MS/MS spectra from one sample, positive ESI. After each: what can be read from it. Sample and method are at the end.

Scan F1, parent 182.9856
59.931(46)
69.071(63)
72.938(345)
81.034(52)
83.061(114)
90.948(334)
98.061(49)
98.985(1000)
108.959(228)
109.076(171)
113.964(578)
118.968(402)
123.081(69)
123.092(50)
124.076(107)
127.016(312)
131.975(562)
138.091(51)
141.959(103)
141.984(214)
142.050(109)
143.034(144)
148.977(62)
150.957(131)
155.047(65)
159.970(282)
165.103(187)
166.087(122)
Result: Unassigned. RT = 23.9 min

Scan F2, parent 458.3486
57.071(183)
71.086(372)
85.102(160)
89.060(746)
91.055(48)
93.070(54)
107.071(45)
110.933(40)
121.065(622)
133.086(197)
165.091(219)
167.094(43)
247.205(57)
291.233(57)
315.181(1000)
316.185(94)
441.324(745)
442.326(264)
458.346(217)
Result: Tentatively CCCCCCC(C)(C)c1ccc(OCCOCCOCCOCCOCCO)cc1 or a related isomer (C25H44O6, [M+NH4]+). Likely class: Benzene and substituted derivatives. RT = 23.8 min.
Chance of each structure for C25H44O6 [M+NH4]+: CCCCCCC(C)(C)c1ccc(OCCOCCOCCOCCOCCO)cc1, p=40%; CCCCCCCCCc1ccc(OCCOCCOCCOCCOCCO)cc1, p=12%; CCC(C)CCC(CC)c1ccc(OCCOCCOCCOCCOCCO)cc1, p=3%; something else, p=45%
Fragment ions: 57.071 C4H9+; 71.086 C5H11+; 85.102 C6H13+; 91.055 C7H7+; 93.070 C7H9+; 107.071 C4H11O3+; 121.065 C8H9O+; 165.091 C10H13O2+; 315.181 C16H27O6+; 441.324 C25H45O6+ (loss of NH3); 458.346 precursor

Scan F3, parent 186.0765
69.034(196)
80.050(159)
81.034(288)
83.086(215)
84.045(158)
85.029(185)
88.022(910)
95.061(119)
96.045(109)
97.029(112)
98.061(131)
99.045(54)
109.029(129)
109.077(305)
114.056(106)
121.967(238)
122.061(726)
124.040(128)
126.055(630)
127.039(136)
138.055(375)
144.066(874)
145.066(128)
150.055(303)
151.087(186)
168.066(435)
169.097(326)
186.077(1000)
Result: Ion formula C8H12NO4+; adduct and structure open. RT = 23.9 min.
Chance of each structure: N-Acetyl-D-Mannosamine, CC(=O)NC(C=O)C(O)C(O)C(O)CO as [M+H-2H2O]+, p=22%; 2-Acetamidoglucal, CC(=O)NC1=COC(CO)C(O)C1O as [M+H-H2O]+, p=6%; CC(=O)NC1C2OCC(O2)C(O)C1O as [M+H-H2O]+, p=4%; something else, p=68%
Fragment ions: 69.034 C4H5O+; 80.050 C5H6N+; 81.034 C5H5O+; 83.086 C6H11+; 84.045 C4H6NO+; 85.029 C4H5O2+; 96.045 C5H6NO+ (loss of C3H6O3); 97.029 C5H5O2+ (loss of C3H7NO2); 98.061 C5H8NO+ (loss of C3H4O3); 99.045 C5H7O2+ (loss of C3H5NO2); 109.029 C6H5O2+ (loss of C2H7NO2); 114.056 C5H8NO2+ (loss of C3H4O2); 122.061 C7H8NO+ (loss of CH2O2 + H2O); 124.040 C6H6NO2+ (loss of C2H6O2); 126.055 C6H8NO2+ (loss of C2H4O2); 127.039 C6H7O3+ (loss of C2H5NO); 138.055 C7H8NO2+ (loss of CH4O2); 144.066 C6H10NO3+ (loss of C2H2O); 150.055 C8H8NO2+ (loss of 2 H2O); 168.066 C8H10NO3+ (loss of H2O); 186.077 precursor

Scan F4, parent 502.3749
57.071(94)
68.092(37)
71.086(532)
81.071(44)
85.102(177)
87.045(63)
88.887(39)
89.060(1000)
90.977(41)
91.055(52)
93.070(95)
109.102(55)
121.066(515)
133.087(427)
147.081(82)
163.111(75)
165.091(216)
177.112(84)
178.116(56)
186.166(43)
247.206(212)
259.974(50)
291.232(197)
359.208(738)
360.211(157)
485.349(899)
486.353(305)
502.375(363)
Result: Tentatively CCCCCCCCCc1ccc(OCCOCCOCCOCCOCCOCCO)cc1 or a related isomer (C27H48O7, [M+NH4]+). Likely class: Benzene and substituted derivatives. RT = 23.8 min.
Chance of each structure for C27H48O7 [M+NH4]+: CCCCCCC(C)(C)c1ccc(OCCOCCOCCOCCOCCOCCO)cc1, p=21%; CCCCCCCCCc1ccc(OCCOCCOCCOCCOCCOCCO)cc1, p=14%; something else, p=65%
Fragment ions: 57.071 C4H9+; 71.086 C5H11+; 81.071 C6H9+; 85.102 C6H13+; 87.045 C4H7O2+; 91.055 C7H7+; 93.070 C7H9+; 109.102 C8H13+; 121.066 C8H9O+; 147.081 C10H11O+; 165.091 C10H13O2+; 359.208 C18H31O7+; 485.349 C27H49O7+ (loss of NH3); 502.375 precursor

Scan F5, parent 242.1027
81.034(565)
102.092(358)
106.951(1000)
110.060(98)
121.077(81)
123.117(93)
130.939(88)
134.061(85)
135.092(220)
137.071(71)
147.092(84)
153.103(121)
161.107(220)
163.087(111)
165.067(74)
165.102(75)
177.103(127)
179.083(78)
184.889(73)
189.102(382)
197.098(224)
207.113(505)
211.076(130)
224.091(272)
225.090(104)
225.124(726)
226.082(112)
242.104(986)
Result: Small ions: 147.092 C9H11N2+, 121.077 C7H9N2+, 110.060 C6H8NO+, 102.092 C5H12NO+, 81.034 C5H5O+. RT = 23.8 min

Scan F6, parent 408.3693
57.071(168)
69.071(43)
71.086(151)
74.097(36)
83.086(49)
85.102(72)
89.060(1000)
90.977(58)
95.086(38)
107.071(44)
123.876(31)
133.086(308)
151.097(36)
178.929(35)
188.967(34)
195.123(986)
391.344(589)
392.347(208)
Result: Tentatively 2-[2-[2-(2-tetradecoxyethoxy)ethoxy]ethoxy]ethanol, CCCCCCCCCCCCCCOCCOCCOCCOCCO or a related isomer (C22H46O5, [M+NH4]+). Likely class: Organooxygen compounds. RT = 23.8 min.
Chance of each structure for C22H46O5 [M+NH4]+: 2-[2-[2-(2-tetradecoxyethoxy)ethoxy]ethoxy]ethanol, CCCCCCCCCCCCCCOCCOCCOCCOCCO, p=68%; something else, p=32%
Fragment ions: 57.071 C4H9+; 69.071 C5H9+; 71.086 C5H11+; 83.086 C6H11+; 85.102 C6H13+; 107.071 C4H11O3+; 195.123 C8H19O5+; 391.344 C22H47O5+ (loss of NH3)

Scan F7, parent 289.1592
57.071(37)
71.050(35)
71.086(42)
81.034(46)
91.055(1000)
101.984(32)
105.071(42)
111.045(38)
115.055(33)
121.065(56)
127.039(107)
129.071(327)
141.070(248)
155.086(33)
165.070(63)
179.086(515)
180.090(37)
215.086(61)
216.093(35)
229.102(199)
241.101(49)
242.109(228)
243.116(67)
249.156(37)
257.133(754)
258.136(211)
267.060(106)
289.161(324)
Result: Likely formula C21H20O ([M+H]+, ion C21H21O+). RT = 23.9 min.
Fragment ions: 71.086 C5H11+; 81.034 C5H5O+; 91.055 C7H7+; 105.071 C8H9+; 121.065 C8H9O+; 129.071 C10H9+; 141.070 C11H9+; 165.070 C13H9+; 179.086 C14H11+; 215.086 C17H11+ (loss of C4H10O); 229.102 C18H13+ (loss of C3H8O); 257.133 C20H17+ (loss of CH4O); 289.161 precursor

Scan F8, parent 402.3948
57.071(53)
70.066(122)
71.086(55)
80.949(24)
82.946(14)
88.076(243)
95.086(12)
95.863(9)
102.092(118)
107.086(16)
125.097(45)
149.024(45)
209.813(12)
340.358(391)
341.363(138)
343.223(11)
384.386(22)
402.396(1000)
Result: Tentatively 2-[2-(2-hydroxyethoxy)ethyl-octadecylamino]ethanol, CCCCCCCCCCCCCCCCCCN(CCO)CCOCCO or a related isomer (C24H51NO3, [M+H]+). Likely class: Organonitrogen compounds. RT = 23.8 min.
Chance of each structure for C24H51NO3 [M+H]+: 2-[2-(2-hydroxyethoxy)ethyl-octadecylamino]ethanol, CCCCCCCCCCCCCCCCCCN(CCO)CCOCCO, p=62%; something else, p=38%
Fragment ions: 57.071 C4H9+; 70.066 C4H8N+; 71.086 C5H11+; 88.076 C4H10NO+; 102.092 C5H12NO+; 107.086 C8H11+; 125.097 C8H13O+; 340.358 C22H46NO+ (loss of C2H6O2); 384.386 C24H50NO2+ (loss of H2O); 402.396 precursor

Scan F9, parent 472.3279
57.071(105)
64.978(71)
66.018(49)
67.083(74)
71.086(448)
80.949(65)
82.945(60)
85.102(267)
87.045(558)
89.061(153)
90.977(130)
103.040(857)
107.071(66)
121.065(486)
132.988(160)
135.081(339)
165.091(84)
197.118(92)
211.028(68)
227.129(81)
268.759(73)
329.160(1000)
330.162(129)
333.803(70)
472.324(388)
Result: Likely formula C25H42O7 ([M+NH4]+, ion C25H46NO7+). RT = 23.8 min.
Chance of each structure for C25H42O7 [M+NH4]+: CCCCCCCCCc1ccc(OCCOCCOCCOCCOCC(=O)O)cc1, p=11%; something else, p=89%
Fragment ions: 57.071 C4H9+; 71.086 C5H11+; 85.102 C6H13+; 87.045 C4H7O2+; 103.040 C4H7O3+; 107.071 C4H11O3+; 121.065 C8H9O+; 135.081 C9H11O+; 165.091 C10H13O2+; 197.118 C11H17O3+; 227.129 C12H19O4+; 329.160 C16H25O7+; 472.324 precursor

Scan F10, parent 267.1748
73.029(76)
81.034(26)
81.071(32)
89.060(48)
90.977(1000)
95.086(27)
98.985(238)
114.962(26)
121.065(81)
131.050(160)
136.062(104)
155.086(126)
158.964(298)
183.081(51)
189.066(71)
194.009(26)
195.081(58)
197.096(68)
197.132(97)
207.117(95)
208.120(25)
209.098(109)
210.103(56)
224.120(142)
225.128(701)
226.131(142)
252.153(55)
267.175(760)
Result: Tentative composition C19H23O+. The call may need more than this one scan. RT = 23.8 min

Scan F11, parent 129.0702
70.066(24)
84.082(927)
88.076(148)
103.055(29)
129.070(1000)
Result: Unassigned. RT = 23.9 min

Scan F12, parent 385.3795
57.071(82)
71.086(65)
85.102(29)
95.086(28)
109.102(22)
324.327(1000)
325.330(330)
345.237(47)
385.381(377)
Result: Tentatively N,N-dimethyl-3-(octadecanoylamino)propan-1-amine oxide, CCCCCCCCCCCCCCCCCC(=O)NCCC[N+](C)(C)[O-] or a related isomer (C23H48N2O2, [M+H]+). Likely class: Fatty Acyls. RT = 23.9 min.
Chance of each structure for C23H48N2O2 [M+H]+: N,N-dimethyl-3-(octadecanoylamino)propan-1-amine oxide, CCCCCCCCCCCCCCCCCC(=O)NCCC[N+](C)(C)[O-], p=58%; CC(C)CCCCCCCCCCCCCCC(=O)NCCC[N+](C)(C)[O-], p=5%; something else, p=37%
Fragment ions: 57.071 C4H9+; 71.086 C5H11+; 324.327 C21H42NO+ (loss of C2H7NO); 385.381 precursor

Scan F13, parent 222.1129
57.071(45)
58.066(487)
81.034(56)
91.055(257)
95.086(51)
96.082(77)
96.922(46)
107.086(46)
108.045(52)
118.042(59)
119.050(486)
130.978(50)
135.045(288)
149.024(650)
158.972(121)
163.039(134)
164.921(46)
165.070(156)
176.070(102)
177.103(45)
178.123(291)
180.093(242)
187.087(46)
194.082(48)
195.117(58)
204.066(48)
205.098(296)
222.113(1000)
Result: Likely formula C12H15NO3 ([M+H]+, ion C12H16NO3+). RT = 23.8 min.
Fragment ions: 57.071 C4H9+; 58.066 C3H8N+; 81.034 C5H5O+; 91.055 C7H7+; 95.086 C7H11+; 96.082 C6H10N+; 107.086 C8H11+; 108.045 C6H6NO+; 119.050 C8H7O+; 135.045 C8H7O2+ (loss of C4H9NO); 149.024 C8H5O3+ (loss of C4H11N); 163.039 C9H7O3+ (loss of C3H9N); 176.070 C10H10NO2+ (loss of C2H6O); 178.123 C11H16NO+ (loss of CO2); 194.082 C10H12NO3+ (loss of C2H4); 222.113 precursor

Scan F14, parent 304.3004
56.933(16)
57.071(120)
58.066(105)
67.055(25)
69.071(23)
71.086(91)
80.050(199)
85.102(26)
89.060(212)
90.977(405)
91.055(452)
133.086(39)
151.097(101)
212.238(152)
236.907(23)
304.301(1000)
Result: Tentatively Benzododecinium, CCCCCCCCCCCC[N+](C)(C)Cc1ccccc1 or a related isomer (C21H38N, [M]+). RT = 23.8 min.
Chance of each structure for C21H38N [M]+: Benzododecinium, CCCCCCCCCCCC[N+](C)(C)Cc1ccccc1, p=49%; Cetylpyridinium, CCCCCCCCCCCCCCCC[n+]1ccccc1, p=10%; something else, p=41%
Fragment ions: 57.071 C4H9+; 58.066 C3H8N+; 67.055 C5H7+; 69.071 C5H9+; 71.086 C5H11+; 80.050 C5H6N+; 85.102 C6H13+; 91.055 C7H7+; 212.238 C14H30N+ (loss of C7H8); 304.301 precursor

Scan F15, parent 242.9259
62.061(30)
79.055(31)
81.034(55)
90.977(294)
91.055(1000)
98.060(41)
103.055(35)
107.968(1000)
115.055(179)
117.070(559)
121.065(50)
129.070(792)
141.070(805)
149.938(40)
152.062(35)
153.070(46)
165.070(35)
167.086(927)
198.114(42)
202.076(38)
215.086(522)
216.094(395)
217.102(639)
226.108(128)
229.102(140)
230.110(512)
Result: No annotation. RT = 23.9 min

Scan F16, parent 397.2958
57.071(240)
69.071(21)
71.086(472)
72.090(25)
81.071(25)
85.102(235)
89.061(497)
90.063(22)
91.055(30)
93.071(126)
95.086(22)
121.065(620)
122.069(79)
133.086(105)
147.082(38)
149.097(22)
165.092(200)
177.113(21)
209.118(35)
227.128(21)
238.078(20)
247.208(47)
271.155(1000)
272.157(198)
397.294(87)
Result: Tentatively nonoxynol 4, CCCCCCCCCc1ccc(OCCOCCOCCOCCO)cc1 or a related isomer (C23H40O5, [M+H]+). RT = 23.9 min.
Chance of each structure for C23H40O5 [M+H]+: CCCCCCC(C)(C)c1ccc(OCCOCCOCCOCCO)cc1, p=8%; nonoxynol 4, CCCCCCCCCc1ccc(OCCOCCOCCOCCO)cc1, p=7%; something else, p=85%
Fragment ions: 57.071 C4H9+; 71.086 C5H11+; 85.102 C6H13+; 93.071 C7H9+; 121.065 C8H9O+; 165.092 C10H13O2+; 247.208 C17H27O+; 271.155 C14H23O5+; 397.294 precursor

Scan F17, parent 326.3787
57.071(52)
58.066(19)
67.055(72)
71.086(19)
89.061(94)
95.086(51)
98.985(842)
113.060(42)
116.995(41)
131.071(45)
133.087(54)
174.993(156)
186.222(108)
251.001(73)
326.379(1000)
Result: Ion formula C22H48N+; adduct and structure open. RT = 23.8 min

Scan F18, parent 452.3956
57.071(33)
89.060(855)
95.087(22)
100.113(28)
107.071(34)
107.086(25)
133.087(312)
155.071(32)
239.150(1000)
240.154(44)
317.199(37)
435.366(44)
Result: [M+NH4]+ of C24H50O6; probably CCCCCCCCCCCCCCOCCOCCOCCOCCOCCO or a near isomer. Likely class: Organooxygen compounds. RT = 23.8 min.
Chance of each structure for C24H50O6 [M+NH4]+: CCCCCCCCCCCCCCOCCOCCOCCOCCOCCO, p=74%; something else, p=26%
Fragment ions: 239.150 C10H23O6+

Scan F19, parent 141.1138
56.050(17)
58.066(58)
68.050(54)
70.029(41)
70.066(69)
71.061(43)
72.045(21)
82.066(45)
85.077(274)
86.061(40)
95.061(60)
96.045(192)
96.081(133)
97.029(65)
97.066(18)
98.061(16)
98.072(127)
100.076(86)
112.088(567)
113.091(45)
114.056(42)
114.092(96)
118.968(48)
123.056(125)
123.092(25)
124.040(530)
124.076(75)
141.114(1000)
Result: Likely formula C6H12N4 ([M+H]+, ion C6H13N4+). RT = 23.8 min

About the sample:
Sample origin: Cyrtopodium glutiniferum
Instrument: Q Exactive Plus
Preparation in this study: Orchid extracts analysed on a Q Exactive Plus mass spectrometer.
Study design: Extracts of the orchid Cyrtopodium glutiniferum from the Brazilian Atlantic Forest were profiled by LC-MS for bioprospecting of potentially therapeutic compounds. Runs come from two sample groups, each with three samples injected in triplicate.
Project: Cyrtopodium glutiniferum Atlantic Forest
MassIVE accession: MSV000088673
